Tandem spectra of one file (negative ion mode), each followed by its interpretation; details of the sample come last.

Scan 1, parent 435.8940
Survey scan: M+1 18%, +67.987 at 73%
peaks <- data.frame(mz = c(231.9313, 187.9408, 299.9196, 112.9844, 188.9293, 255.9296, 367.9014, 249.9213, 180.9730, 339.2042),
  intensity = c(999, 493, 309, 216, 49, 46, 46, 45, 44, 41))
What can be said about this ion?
Reads as inorganic or metal-containing ion. Confidence 0.80. Eluted at 1239 s. CE 25.

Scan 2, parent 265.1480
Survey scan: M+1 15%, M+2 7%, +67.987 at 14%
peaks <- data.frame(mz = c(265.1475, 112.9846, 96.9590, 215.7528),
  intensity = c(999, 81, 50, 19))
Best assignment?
Best ion formula, uncertain: C12H25O4S-. Eluted at 1239 s. CE 25.

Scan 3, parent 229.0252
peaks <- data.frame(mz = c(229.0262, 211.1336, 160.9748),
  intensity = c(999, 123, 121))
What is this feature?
Reads as inorganic or metal-containing ion. This scan alone may not settle the call. Confidence 0.78. The spectrum may be mixed. Eluted at 1239 s. CE 25.

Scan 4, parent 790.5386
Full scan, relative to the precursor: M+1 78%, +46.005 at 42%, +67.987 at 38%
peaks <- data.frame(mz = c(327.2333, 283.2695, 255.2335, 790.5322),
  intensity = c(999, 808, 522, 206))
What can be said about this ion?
Ion C45H77NO8P-, likely [M-H]- of C45H78NO8P; structure open. Class: Glycerophospholipids. Confidence 0.99. Eluted at 1240 s. CE 25.
Peak formulas, by exact mass: 790.5322: precursor | 327.2333: C22H31O2- | 255.2335: C16H31O2-

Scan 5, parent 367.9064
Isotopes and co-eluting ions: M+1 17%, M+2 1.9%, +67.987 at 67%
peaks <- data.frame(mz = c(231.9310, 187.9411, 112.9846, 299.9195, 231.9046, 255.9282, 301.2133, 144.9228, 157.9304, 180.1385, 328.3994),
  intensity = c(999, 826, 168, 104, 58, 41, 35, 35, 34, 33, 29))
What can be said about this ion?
Reads as inorganic or metal-containing ion. Confidence 0.80. Eluted at 1240 s. CE 25.

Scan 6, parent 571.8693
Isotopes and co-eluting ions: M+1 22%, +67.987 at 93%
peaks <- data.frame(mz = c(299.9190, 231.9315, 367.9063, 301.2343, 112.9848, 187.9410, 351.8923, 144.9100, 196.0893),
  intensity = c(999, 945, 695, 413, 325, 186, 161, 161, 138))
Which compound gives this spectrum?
Reads as inorganic or metal-containing ion. Confidence 0.80. Eluted at 1241 s. CE 25.

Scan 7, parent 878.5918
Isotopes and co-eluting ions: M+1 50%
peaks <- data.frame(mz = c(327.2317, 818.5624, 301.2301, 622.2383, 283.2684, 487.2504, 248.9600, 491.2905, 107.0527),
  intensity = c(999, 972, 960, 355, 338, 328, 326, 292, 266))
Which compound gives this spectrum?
Ion C49H85NO10P-, likely [M+HCOO]- of C48H84NO8P; structure open. Eluted at 1241 s. CE 25.

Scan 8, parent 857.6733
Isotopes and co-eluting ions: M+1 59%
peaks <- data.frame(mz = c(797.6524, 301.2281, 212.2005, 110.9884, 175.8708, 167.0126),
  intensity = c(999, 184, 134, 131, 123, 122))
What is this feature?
[M+HCOO]- of SM 42:2;O2, C47H93N2O6P. This scan alone may not settle the call. Confidence 0.91. Eluted at 1241 s. CE 25.
Peak formulas, by exact mass: 797.6524: C46H90N2O6P- (loss of C2H4O2) | 301.2281: C19H29N2O-

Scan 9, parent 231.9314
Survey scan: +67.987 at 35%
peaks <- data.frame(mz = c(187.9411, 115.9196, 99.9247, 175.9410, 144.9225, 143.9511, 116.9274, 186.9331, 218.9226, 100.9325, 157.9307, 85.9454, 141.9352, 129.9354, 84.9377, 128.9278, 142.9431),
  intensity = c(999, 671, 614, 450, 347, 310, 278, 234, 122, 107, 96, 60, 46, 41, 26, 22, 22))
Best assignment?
Reads as inorganic or metal-containing ion. Confidence 0.80. Eluted at 1242 s. CE 25.

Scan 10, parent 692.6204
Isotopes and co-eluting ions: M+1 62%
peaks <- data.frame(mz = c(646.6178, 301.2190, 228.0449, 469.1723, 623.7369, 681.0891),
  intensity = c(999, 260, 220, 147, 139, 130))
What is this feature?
Best ion formula, uncertain: C43H82NO5-. Eluted at 1242 s. CE 25.

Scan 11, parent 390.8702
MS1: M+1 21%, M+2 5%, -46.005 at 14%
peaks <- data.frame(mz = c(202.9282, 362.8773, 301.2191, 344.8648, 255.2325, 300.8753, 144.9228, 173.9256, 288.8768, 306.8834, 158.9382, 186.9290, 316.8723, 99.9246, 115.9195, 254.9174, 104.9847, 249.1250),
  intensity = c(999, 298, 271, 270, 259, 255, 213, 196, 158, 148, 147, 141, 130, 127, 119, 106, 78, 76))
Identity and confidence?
Reads as inorganic or metal-containing ion. Confidence 0.80. Eluted at 1242 s. CE 25.

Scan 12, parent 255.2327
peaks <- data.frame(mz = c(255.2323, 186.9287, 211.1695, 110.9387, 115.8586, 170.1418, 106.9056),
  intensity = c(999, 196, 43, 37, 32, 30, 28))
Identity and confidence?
Best ion formula, uncertain: C16H31O2-. This scan alone may not settle the call. The spectrum may be mixed. Eluted at 1242 s. CE 25.

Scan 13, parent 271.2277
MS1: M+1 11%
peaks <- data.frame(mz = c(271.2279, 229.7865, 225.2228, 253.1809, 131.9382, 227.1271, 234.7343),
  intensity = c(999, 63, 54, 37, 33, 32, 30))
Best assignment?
Best ion formula, uncertain: C16H31O3-. Eluted at 1244 s. CE 25.

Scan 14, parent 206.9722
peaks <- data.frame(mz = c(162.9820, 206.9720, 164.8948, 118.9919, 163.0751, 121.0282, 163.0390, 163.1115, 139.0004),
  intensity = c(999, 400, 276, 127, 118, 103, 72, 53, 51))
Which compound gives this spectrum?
Reads as inorganic or metal-containing ion. This scan alone may not settle the call. Confidence 0.78. The spectrum may be mixed. Eluted at 1244 s. CE 25.

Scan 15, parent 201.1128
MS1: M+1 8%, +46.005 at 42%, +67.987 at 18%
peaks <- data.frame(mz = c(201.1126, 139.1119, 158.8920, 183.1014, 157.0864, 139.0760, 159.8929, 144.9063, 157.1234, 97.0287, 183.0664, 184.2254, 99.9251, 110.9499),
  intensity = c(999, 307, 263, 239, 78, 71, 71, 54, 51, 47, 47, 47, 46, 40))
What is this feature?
[M-H]- of C10H18O4; a weak lead is Sebacic acid, O=C(O)CCCCCCCCC(=O)O or something close to it. Eluted at 1244 s. CE 25.

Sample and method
Species: Mus musculus
Instrument: Thermo Q Exactive Plus Orbitrap
Preparation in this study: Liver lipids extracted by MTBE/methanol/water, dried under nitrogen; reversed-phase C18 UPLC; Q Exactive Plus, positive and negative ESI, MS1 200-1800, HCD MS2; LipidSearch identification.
Genotype: wild type
Time: 3 h NAC
Material: liver
Method: negative mode, reversed phase C18
Treatment: 24 h fasting then N-acetylcysteine
Study: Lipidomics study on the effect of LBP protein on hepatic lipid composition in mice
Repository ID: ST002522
